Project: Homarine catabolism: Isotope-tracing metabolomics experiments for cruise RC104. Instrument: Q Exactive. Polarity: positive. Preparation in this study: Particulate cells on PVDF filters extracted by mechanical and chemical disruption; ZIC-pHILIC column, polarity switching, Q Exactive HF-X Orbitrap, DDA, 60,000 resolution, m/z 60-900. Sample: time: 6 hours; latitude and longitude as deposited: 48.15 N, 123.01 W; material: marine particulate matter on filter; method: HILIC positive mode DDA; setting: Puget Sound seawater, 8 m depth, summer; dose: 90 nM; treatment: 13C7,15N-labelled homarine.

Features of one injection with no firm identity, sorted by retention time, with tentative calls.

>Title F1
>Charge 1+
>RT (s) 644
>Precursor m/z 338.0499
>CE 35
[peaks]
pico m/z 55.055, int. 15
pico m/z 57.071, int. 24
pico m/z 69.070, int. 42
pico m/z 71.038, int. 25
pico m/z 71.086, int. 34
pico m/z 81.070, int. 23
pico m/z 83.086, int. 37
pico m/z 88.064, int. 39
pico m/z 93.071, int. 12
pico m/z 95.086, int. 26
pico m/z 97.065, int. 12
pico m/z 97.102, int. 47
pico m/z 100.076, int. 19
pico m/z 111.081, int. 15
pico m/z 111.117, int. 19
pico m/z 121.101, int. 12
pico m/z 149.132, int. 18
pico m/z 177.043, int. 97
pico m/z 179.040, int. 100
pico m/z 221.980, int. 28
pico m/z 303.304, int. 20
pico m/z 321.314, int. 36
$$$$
Fragments with one fitting formula: 97.102 C7H13+, 95.086 C7H11+, 83.086 C6H11+, 71.086 C5H11+, 69.070 C5H9+.

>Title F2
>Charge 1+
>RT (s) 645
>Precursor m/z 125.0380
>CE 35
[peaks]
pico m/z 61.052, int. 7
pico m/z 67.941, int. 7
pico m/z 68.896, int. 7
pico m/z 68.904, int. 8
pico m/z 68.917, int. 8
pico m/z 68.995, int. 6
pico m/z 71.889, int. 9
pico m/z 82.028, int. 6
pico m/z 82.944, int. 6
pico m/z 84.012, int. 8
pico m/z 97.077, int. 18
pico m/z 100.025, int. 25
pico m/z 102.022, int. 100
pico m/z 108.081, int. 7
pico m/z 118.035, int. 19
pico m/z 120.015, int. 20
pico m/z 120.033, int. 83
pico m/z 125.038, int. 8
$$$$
Not annotated.

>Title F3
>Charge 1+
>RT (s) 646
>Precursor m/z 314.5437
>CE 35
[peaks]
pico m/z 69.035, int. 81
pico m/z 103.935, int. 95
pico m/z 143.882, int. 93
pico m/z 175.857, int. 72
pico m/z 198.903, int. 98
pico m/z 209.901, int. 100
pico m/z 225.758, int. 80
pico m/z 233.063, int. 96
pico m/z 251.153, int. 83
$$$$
Reads as inorganic or metal-containing ion. Estimated probability 0.65.
